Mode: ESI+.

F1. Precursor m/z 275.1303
56.0500 (5, C3H6N+), 60.0812 (5, C3H10N+), 67.0546 (6, C5H7+), 69.0702 (9, C5H9+), 79.0544 (8, C6H7+ loss of C10H13ClN2), 81.0701 (12, C6H9+ loss of C10H11ClN2), 82.0653 (4, C5H8N+ loss of C11H12ClN), 85.0285 (53), 86.0318 (6), 91.0542 (18, C7H7+ loss of C9H13ClN2), 93.0699 (10, C7H9+ loss of C9H11ClN2), 95.0855 (8, C7H11+ loss of C9H9ClN2), 105.0699 (18, C8H9+ loss of C8H11ClN2), 107.0855 (8, C8H11+ loss of C8H9ClN2), 109.0649 (5), 109.1012 (4, C8H13+ loss of C8H7ClN2), 119.0856 (16, C9H11+ loss of C7H9ClN2), 121.1012 (5, C9H13+ loss of C7H7ClN2), 131.0856 (8, C10H11+ loss of C6H9ClN2), 133.1012 (100, C10H13+ loss of C6H7ClN2), 137.0597 (7), 147.1169 (30, C11H15+ loss of C5H5ClN2), 151.0754 (4), 151.1118 (9), 161.1327 (5, C12H17+ loss of C4H3ClN2), 175.1118 (18), 193.1223 (29), 208.1697 (5), 215.1291 (8), 220.1698 (14), 226.1803 (12), 238.1802 (32), 239.1840 (10), 256.1908 (11), 257.1192 (4), 275.1326 (5, C16H20ClN2+ (precursor))
-> Tentatively chlorpheniramine, CN(C)CCC(c1ccc(Cl)cc1)c1ccccn1 (C16H19ClN2, [M+H]+). A better scan would help confirm this. (p = 0.51). Elutes at 156 s.
Chance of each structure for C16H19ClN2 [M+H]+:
chlorpheniramine, CN(C)CCC(c1ccc(Cl)cc1)c1ccccn1 0.51
CN(C)CCC(c1cccc(Cl)c1)c1ccccn1 0.03
none of these 0.46

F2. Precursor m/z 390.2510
60.0812 (21), 69.0702 (6, C5H9+), 81.0701 (13, C6H9+), 85.0285 (70, C4H5O2+), 88.0393 (5), 93.0699 (7, C7H9+), 95.0855 (14, C7H11+), 99.0805 (8, C6H11O+), 105.0698 (6, C8H9+), 107.0855 (16, C8H11+), 109.1012 (6, C8H13+), 119.0856 (8, C9H11+), 121.1012 (26, C9H13+), 123.1168 (6, C9H15+), 125.0961 (7, C8H13O+), 130.0499 (9), 133.1011 (11, C10H13+), 135.1168 (7, C10H15+), 144.1018 (6), 147.1168 (35, C11H15+), 149.0233 (6, C8H5O3+), 157.1012 (9, C12H13+), 165.1275 (14, C11H17O+), 175.1118 (14, C12H15O+), 177.1638 (57, C13H21+), 178.1672 (16), 187.1329 (7, C10H19O3+), 193.1223 (18, C12H17O2+ loss of C7H19NO5), 195.1743 (8, C13H23O+ loss of C6H13NO6), 211.1328 (7, C12H19O3+ loss of C7H17NO4), 213.1848 (9, C13H25O2+ loss of C6H11NO5), 219.1017 (6), 229.1433 (12, C12H21O4+ loss of C7H15NO3), 267.1587 (11), 271.1537 (9, C14H23O5+ loss of C5H13NO2), 390.2486 (100, C19H36NO7+ (precursor))
-> Ion formula probably C19H36NO7+. (p = 0.56). Elutes at 158 s.

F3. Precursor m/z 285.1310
55.0184 (5, C3H3O+), 55.0547 (4, C4H7+), 81.0701 (6, C6H9+), 85.0285 (7, C4H5O2+), 101.0233 (9, C4H5O3+ loss of C8H17NaO3), 107.0492 (33, C7H7O+ loss of C5H15NaO5), 107.0856 (9, C8H11+ loss of C4H11NaO6), 121.0648 (14, C8H9O+ loss of C4H13NaO5), 123.0804 (5, C8H11O+ loss of C4H11NaO5), 123.1169 (5, C9H15+ loss of C3H7NaO6), 125.0598 (12, C7H9O2+ loss of C5H13NaO4), 133.0649 (12, C9H9O+ loss of C3H13NaO5), 145.1013 (5, C11H13+ loss of CH9NaO6), 147.0805 (9, C10H11O+ loss of C2H11NaO5), 149.0963 (16, C10H13O+ loss of C2H9NaO5), 153.0547 (15, C8H9O3+ loss of C4H13NaO3), 154.0498 (6), 159.0805 (6, C11H11O+ loss of CH11NaO5), 161.0962 (5, C11H13O+ loss of CH9NaO5), 163.1118 (6, C11H15O+ loss of CH7NaO5), 165.0548 (48, C9H9O3+ loss of C3H13NaO3), 167.0704 (41, C9H11O3+ loss of C3H11NaO3), 189.0911 (14, C12H13O2+ loss of H9NaO4), 193.0496 (11), 195.1378 (4), 203.1067 (21), 205.1225 (11), 207.1017 (100, C12H15O3+ loss of H7NaO3), 208.1048 (6), 211.0602 (23), 221.1174 (18), 223.1331 (16), 225.1129 (6, C12H17O4+ loss of H5NaO2), 231.1017 (10), 249.1120 (36), 267.1217 (21, C12H20NaO5+ loss of H2O)
-> Tentatively the lipid MG 9:1;O2 (C12H22O6, [M+Na]+). Another ion of the same compound would help confirm this. (p = 0.65). Elutes at 159 s.

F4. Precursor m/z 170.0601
115.0543 (11, C9H7+ loss of C2HNO), 142.0652 (10, C10H8N+ loss of CO), 170.0602 (100, C11H8NO+ (precursor))
-> Composition C11H8NO+; not identified further. Possibly formed in the source. (p = 1.00). Elutes at 162 s.

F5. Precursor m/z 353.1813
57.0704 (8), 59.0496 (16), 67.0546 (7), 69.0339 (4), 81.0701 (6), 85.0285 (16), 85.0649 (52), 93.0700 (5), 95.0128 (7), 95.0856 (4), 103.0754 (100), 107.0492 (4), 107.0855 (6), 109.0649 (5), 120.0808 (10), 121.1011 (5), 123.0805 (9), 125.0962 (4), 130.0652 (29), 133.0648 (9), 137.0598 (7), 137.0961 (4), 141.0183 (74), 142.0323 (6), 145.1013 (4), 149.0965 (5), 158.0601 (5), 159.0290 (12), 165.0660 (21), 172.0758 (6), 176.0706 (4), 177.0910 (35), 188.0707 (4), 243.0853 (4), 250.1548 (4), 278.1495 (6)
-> Small ions: 130.0652 C9H8N+, 123.0805 C8H11O+, 120.0808 C8H10N+, 107.0855 C8H11+, 103.0754 C5H11O2+, 95.0128 C5H3O2+, 85.0649 C5H9O+, 85.0285 C4H5O2+, 81.0701 C6H9+, 67.0546 C5H7+, 59.0496 C3H7O+, 57.0704 C4H9+. Formula candidates: C16H25N4O5+ 0.32. Elutes at 157 s.

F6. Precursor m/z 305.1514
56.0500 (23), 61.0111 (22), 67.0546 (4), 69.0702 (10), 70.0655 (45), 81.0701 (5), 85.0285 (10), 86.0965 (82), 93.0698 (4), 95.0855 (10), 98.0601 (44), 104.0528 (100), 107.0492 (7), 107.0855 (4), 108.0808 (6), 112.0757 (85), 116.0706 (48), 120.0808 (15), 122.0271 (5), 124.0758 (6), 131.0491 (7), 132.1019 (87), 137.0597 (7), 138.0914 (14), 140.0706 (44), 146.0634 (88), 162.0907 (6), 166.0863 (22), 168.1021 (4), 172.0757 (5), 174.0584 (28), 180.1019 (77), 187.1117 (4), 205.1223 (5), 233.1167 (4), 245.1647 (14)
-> Small ions: 140.0706 C7H10NO2+, 138.0914 C8H12NO+, 132.1019 C6H14NO2+, 124.0758 C7H10NO+, 120.0808 C8H10N+, 116.0706 C5H10NO2+, 112.0757 C6H10NO+, 108.0808 C7H10N+, 107.0492 C7H7O+, 98.0601 C5H8NO+, 95.0855 C7H11+, 86.0965 C5H12N+, 85.0285 C4H5O2+, 70.0655 C4H8N+, 69.0702 C5H9+, 56.0500 C3H6N+. Formula candidates: C13H25N2O4S+ 0.12. Elutes at 158 s.

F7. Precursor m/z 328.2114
55.0184 (3), 55.0548 (2), 60.0813 (14, C3H10N+), 67.0546 (2), 69.0702 (3), 81.0701 (5, C6H9+), 83.0857 (5, C6H11+), 84.0446 (2), 85.0285 (24, C4H5O2+), 91.0543 (7, C7H7+), 93.0700 (96, C7H9+), 94.0733 (3), 95.0491 (3), 95.0854 (3), 105.0699 (2), 107.0856 (9, C8H11+), 109.1011 (2), 111.0805 (60, C7H11O+), 121.1012 (19, C9H13+), 123.0805 (3), 125.0961 (3), 130.0499 (3), 135.1168 (5, C10H15+ loss of C7H15NO5), 137.0598 (2), 139.1117 (3), 144.1019 (5, C7H14NO2+ loss of C10H16O3), 147.0441 (13, C9H7O2+ loss of C8H23NO3), 149.0962 (4, C10H13O+ loss of C7H17NO4), 153.1275 (3), 159.0656 (2), 167.1067 (13, C10H15O2+ loss of C7H15NO3), 197.0806 (2), 251.1276 (7, C14H19O4+ loss of C3H11NO), 265.1428 (2), 269.1381 (7, C14H21O5+ loss of C3H9N), 328.2117 (100, C17H30NO5+ (precursor))
-> Ion formula probably C17H30NO5+. (p = 0.70). Elutes at 163 s.

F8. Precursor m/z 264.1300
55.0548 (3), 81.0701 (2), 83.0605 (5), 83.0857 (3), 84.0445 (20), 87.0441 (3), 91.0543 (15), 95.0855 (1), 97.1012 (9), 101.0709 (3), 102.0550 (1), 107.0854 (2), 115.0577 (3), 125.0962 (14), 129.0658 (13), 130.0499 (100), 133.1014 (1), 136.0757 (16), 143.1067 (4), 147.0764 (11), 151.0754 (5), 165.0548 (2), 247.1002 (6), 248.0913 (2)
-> Small ions: 147.0764 C5H11N2O3+, 136.0757 C8H10NO+, 130.0499 C5H8NO3+, 129.0658 C5H9N2O2+, 125.0962 C8H13O+, 97.1012 C7H13+, 91.0543 C7H7+, 84.0445 C4H6NO+. Elutes at 155 s.

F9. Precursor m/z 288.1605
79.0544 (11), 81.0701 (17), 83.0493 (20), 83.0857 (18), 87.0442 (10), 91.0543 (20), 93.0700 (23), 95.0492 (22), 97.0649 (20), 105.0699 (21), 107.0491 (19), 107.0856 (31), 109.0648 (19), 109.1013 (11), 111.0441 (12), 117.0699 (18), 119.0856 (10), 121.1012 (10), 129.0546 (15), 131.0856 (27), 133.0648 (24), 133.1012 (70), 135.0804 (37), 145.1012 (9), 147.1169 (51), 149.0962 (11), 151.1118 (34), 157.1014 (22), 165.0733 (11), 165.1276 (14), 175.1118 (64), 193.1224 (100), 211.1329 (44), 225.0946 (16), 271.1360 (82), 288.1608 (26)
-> Small ions: 165.1276 C11H17O+, 157.1014 C12H13+, 151.1118 C10H15O+, 149.0962 C10H13O+, 147.1169 C11H15+, 145.1012 C11H13+, 135.0804 C9H11O+, 133.1012 C10H13+, 131.0856 C10H11+, 129.0546 C6H9O3+, 121.1012 C9H13+, 119.0856 C9H11+, 117.0699 C9H9+, 111.0441 C6H7O2+, 109.1013 C8H13+, 109.0648 C7H9O+, 107.0856 C8H11+, 107.0491 C7H7O+, 105.0699 C8H9+, 97.0649 C6H9O+, 95.0492 C6H7O+, 93.0700 C7H9+, 91.0543 C7H7+, 87.0442 C4H7O2+, 83.0857 C6H11+, 83.0493 C5H7O+, 81.0701 C6H9+, 79.0544 C6H7+. Elutes at 162 s.

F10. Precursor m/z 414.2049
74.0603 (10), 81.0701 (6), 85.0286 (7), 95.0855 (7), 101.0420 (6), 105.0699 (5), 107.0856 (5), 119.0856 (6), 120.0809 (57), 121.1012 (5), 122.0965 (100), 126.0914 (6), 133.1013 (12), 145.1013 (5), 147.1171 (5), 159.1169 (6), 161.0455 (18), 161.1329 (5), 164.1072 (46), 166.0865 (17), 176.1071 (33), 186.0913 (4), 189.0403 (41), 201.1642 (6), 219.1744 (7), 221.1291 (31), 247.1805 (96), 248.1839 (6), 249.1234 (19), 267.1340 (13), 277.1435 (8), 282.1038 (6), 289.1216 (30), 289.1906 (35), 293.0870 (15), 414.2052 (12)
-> Small ions: 164.1072 C10H14NO+, 161.1329 C12H17+, 159.1169 C12H15+, 145.1013 C11H13+, 133.1013 C10H13+, 126.0914 C7H12NO+, 122.0965 C8H12N+, 121.1012 C9H13+, 120.0809 C8H10N+, 119.0856 C9H11+, 107.0856 C8H11+, 95.0855 C7H11+, 85.0286 C4H5O2+, 81.0701 C6H9+, 74.0603 C3H8NO+. Elutes at 161 s.

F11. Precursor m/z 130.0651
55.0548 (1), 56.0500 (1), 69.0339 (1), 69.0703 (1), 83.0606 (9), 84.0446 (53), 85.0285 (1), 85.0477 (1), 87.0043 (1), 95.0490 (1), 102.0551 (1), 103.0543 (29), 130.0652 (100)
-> Composition C9H8N+; not identified further. A better scan would help confirm this. Elutes at 162 s.

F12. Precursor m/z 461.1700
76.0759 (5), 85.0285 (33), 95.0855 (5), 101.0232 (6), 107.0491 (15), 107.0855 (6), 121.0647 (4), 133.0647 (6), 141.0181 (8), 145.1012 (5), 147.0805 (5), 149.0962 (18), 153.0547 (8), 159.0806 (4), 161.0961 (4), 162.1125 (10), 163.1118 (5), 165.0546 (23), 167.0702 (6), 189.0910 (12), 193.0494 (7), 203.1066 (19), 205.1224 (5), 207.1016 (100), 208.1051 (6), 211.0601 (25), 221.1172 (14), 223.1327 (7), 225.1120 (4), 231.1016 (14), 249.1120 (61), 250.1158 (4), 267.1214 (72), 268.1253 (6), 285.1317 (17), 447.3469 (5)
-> Small ions: 163.1118 C11H15O+, 162.1125 C7H16NO3+, 153.0547 C8H9O3+, 149.0962 C10H13O+, 145.1012 C11H13+, 107.0855 C8H11+, 107.0491 C7H7O+, 101.0232 C4H5O3+, 85.0285 C4H5O2+. Elutes at 160 s.

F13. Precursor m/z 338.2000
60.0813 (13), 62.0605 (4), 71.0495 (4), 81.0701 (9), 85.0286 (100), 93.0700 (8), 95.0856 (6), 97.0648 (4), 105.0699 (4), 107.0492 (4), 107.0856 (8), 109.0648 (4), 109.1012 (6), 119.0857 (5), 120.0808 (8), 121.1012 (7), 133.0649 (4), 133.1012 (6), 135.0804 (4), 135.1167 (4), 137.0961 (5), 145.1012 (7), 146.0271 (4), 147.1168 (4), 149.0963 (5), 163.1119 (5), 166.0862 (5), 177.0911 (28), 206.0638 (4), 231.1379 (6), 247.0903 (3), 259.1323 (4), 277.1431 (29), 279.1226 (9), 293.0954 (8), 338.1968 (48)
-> Small ions: 163.1119 C11H15O+, 149.0963 C10H13O+, 145.1012 C11H13+, 137.0961 C9H13O+, 133.1012 C10H13+, 121.1012 C9H13+, 120.0808 C8H10N+, 109.1012 C8H13+, 107.0856 C8H11+, 95.0856 C7H11+, 93.0700 C7H9+, 85.0286 C4H5O2+, 81.0701 C6H9+, 60.0813 C3H10N+. Formula candidates: C15H32NO5S+ 0.28. Elutes at 159 s.

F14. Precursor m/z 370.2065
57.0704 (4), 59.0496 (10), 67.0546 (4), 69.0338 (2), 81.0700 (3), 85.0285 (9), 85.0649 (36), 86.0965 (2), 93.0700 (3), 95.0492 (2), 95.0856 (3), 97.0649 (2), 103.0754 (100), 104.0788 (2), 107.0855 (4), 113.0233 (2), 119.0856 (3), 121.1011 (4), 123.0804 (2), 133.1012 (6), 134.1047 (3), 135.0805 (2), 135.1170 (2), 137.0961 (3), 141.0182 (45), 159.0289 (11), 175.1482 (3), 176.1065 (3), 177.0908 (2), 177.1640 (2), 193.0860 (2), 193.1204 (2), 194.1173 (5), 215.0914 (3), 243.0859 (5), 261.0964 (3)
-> Small ions: 133.1012 C10H13+, 103.0754 C5H11O2+, 85.0649 C5H9O+, 85.0285 C4H5O2+, 59.0496 C3H7O+. Elutes at 157 s.

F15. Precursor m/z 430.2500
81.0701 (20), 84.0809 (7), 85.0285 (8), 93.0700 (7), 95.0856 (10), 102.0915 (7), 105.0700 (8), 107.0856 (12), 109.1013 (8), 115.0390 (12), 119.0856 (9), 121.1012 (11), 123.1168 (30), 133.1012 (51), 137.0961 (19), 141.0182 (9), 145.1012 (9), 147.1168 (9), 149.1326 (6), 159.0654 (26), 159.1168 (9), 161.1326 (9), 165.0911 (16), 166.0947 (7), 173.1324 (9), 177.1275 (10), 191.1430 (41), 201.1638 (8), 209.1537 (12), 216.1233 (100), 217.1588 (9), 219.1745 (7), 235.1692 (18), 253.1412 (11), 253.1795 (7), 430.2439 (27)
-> Small ions: 173.1324 C13H17+, 161.1326 C12H17+, 159.1168 C12H15+, 149.1326 C11H17+, 147.1168 C11H15+, 145.1012 C11H13+, 137.0961 C9H13O+, 133.1012 C10H13+, 123.1168 C9H15+, 121.1012 C9H13+, 119.0856 C9H11+, 115.0390 C5H7O3+, 109.1013 C8H13+, 107.0856 C8H11+, 105.0700 C8H9+, 102.0915 C5H12NO+, 95.0856 C7H11+, 93.0700 C7H9+, 85.0285 C4H5O2+, 84.0809 C5H10N+, 81.0701 C6H9+. Elutes at 158 s.

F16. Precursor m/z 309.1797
55.0548 (13, C4H7+), 59.0497 (1), 69.0702 (1), 81.0701 (1), 83.0857 (36, C6H11+), 85.0286 (2), 88.0395 (2), 93.0699 (1), 95.0856 (1), 97.0649 (1), 105.0699 (6, C8H9+), 109.1013 (1), 124.0758 (1), 126.0914 (100, C7H12NO+ loss of C9H13NO3), 127.0950 (2), 130.0500 (4), 133.0648 (3), 133.1010 (1), 138.0913 (3), 141.0181 (1), 152.0706 (2), 166.0864 (31, C9H12NO2+ loss of C7H13NO2), 167.0898 (1), 180.0480 (2), 184.0970 (2), 204.1021 (1), 209.0442 (1), 211.0597 (1), 263.1761 (1), 291.1701 (55, C16H23N2O3+ loss of H2O), 292.1746 (3), 309.1753 (10)
-> Ion formula probably C16H25N2O4+. A better scan would help confirm this. (p = 0.77). Elutes at 156 s.

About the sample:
Source: Homo sapiens
Acquired on: Q Exactive
Preparation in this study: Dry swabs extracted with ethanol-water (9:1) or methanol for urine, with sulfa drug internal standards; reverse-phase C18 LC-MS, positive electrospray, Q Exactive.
Sample: method: C18 positive ESI, Q Exactive; extract: methanol; clinical group: healthy; material: urine
Study: Amerindians UrbanizationGradient
Keywords: feces, urine, skin, urban
MassIVE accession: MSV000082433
